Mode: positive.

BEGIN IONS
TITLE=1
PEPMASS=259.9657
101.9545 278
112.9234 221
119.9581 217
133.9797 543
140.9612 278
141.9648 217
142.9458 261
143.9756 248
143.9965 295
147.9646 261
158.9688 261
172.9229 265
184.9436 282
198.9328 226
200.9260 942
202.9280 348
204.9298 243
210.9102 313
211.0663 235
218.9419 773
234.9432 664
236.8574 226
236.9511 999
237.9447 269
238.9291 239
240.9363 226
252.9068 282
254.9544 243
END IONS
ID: Reads as inorganic or metal-containing ion. Estimated probability 0.65. Elutes at 4.4 min.

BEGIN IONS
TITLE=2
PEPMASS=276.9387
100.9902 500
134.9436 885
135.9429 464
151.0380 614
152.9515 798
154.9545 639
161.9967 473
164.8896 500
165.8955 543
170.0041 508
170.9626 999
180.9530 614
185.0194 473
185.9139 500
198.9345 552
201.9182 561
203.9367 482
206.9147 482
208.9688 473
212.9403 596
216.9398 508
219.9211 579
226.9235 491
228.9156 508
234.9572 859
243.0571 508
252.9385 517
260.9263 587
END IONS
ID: Reads as inorganic or metal-containing ion. Estimated probability 0.65. Elutes at 4.4 min.

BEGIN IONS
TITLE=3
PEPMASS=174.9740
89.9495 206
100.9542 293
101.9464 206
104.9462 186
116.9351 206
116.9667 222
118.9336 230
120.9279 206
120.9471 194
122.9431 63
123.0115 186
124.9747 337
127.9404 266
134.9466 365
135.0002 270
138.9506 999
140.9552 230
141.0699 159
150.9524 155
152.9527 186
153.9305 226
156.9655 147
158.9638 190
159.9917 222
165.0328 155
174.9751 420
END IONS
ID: Reads as inorganic or metal-containing ion. Estimated probability 0.65. Elutes at 4.4 min.

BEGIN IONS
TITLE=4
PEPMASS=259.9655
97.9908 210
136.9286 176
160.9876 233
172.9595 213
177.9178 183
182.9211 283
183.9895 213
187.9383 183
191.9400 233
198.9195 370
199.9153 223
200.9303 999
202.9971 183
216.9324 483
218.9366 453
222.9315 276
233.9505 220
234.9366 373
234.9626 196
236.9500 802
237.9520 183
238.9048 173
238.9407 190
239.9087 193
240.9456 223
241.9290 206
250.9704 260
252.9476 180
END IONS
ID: Reads as inorganic or metal-containing ion. Estimated probability 0.65. Elutes at 4.4 min.

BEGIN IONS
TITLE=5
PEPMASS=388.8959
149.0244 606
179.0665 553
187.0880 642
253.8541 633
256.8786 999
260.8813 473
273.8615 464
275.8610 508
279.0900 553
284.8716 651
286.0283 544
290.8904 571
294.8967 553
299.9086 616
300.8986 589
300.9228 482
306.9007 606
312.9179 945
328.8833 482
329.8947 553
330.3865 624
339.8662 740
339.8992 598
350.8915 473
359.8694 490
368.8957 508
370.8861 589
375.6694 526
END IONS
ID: Reads as inorganic or metal-containing ion. Estimated probability 0.65. Elutes at 4.4 min.

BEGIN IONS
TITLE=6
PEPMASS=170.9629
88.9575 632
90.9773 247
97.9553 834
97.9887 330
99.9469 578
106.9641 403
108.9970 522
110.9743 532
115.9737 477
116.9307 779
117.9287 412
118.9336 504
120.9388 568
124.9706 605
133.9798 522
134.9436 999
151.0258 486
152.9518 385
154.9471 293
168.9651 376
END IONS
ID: Reads as inorganic or metal-containing ion. Estimated probability 0.65. Elutes at 4.5 min.

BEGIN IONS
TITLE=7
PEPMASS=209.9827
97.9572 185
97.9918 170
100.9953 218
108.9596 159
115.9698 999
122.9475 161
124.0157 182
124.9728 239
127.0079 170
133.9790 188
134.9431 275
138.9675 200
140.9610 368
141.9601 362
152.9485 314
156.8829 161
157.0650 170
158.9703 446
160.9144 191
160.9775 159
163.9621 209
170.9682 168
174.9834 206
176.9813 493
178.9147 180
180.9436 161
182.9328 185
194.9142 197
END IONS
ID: Reads as inorganic or metal-containing ion. Estimated probability 0.65. Elutes at 4.5 min.

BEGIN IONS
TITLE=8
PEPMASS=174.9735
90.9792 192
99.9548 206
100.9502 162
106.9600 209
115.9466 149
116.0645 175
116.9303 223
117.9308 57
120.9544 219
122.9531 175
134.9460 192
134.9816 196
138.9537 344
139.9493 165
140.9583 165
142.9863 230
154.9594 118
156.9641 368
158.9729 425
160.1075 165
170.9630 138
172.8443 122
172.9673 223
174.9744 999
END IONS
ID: Reads as inorganic or metal-containing ion. Estimated probability 0.65. Elutes at 4.5 min.

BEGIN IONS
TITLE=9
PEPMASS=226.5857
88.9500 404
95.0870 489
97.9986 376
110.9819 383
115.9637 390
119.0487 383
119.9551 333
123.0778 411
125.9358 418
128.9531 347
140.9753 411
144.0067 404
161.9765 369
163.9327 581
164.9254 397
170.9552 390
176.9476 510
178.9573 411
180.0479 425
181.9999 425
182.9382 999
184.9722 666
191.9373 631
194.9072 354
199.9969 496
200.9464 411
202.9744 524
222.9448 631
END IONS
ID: Reads as inorganic or metal-containing ion. Estimated probability 0.65. Elutes at 4.5 min.

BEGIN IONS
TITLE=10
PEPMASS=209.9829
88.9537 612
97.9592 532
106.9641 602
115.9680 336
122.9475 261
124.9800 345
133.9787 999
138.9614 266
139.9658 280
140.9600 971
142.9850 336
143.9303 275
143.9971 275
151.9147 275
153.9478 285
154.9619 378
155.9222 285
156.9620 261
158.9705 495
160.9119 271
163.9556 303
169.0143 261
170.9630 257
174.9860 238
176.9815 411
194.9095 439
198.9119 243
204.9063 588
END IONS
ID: Reads as inorganic or metal-containing ion. Estimated probability 0.65. Elutes at 4.6 min.

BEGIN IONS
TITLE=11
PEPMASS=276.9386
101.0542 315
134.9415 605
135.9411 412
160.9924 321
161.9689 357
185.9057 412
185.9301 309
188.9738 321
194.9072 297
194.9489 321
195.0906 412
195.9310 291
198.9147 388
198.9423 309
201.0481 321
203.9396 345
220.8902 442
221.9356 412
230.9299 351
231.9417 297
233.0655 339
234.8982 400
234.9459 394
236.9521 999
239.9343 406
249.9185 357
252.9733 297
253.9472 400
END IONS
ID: Reads as inorganic or metal-containing ion. Estimated probability 0.65. Elutes at 4.6 min.

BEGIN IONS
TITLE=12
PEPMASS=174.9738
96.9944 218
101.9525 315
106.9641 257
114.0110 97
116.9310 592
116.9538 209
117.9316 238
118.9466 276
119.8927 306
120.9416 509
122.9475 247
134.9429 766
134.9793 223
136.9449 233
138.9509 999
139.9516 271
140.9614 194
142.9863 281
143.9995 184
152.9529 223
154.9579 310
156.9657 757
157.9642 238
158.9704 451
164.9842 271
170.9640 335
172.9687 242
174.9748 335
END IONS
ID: Reads as inorganic or metal-containing ion. Estimated probability 0.65. Elutes at 4.6 min.

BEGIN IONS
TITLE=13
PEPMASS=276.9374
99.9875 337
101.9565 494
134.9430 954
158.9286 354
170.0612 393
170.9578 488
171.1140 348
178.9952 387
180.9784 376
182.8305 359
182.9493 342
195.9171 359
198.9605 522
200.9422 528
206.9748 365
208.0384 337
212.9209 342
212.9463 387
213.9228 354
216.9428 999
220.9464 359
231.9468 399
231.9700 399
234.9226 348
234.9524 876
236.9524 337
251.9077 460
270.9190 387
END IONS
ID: Reads as inorganic or metal-containing ion. Estimated probability 0.65. Elutes at 4.6 min.

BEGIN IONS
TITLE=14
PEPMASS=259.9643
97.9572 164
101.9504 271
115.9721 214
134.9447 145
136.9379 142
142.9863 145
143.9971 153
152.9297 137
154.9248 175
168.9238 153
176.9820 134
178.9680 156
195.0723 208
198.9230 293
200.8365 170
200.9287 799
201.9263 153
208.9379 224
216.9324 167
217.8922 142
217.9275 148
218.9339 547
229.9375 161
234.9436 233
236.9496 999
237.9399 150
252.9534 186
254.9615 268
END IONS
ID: Reads as inorganic or metal-containing ion. Estimated probability 0.65. Elutes at 4.6 min.

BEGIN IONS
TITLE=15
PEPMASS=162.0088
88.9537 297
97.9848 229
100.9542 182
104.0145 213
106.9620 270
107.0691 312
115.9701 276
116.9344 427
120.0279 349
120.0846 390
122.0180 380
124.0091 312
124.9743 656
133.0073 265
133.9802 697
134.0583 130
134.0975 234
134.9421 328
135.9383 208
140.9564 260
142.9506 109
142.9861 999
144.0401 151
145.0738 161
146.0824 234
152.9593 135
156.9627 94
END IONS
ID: No confident formula. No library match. Elutes at 4.6 min.

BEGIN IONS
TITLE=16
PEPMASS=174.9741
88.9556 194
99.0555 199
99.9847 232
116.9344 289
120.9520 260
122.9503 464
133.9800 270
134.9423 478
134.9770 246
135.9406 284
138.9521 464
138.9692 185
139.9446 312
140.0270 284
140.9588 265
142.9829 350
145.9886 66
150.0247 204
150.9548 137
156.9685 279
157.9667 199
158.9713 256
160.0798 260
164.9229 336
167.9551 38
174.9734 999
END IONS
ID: Reads as inorganic or metal-containing ion. Estimated probability 0.65. Elutes at 4.6 min.

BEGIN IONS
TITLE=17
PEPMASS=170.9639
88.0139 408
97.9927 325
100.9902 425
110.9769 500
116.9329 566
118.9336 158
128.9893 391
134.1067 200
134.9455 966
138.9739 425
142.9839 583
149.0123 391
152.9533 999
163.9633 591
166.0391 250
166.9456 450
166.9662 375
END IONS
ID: Reads as inorganic or metal-containing ion. Estimated probability 0.65. Elutes at 4.7 min.

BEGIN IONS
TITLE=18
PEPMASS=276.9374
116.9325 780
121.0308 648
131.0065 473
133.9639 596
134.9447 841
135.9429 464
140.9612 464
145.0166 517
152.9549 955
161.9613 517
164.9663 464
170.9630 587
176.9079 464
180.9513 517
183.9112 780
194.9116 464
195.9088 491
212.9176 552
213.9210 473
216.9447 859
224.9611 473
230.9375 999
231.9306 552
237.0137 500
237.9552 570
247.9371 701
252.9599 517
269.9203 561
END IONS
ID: Reads as inorganic or metal-containing ion. Estimated probability 0.65. Elutes at 4.7 min.

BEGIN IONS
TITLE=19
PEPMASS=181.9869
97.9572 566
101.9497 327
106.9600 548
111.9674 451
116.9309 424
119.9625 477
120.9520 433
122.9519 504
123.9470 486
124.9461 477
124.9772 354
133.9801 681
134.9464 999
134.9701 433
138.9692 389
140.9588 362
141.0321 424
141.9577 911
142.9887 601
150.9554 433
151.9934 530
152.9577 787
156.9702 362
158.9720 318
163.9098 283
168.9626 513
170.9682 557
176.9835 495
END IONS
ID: Reads as inorganic or metal-containing ion. Estimated probability 0.65. Elutes at 4.7 min.

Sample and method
Organism or sample type: Homo sapiens
Instrument: maXis
Study design: Mucus samples from cystic fibrosis patients (paired lung and sinus), non-CF sinusitis patients and healthy controls were profiled by LC-MS/MS. The design allows comparing sample site (lung vs sinus) within patients.
Preparation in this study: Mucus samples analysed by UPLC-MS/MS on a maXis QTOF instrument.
Material: sinus mucus
Project: CF sinusitis samples
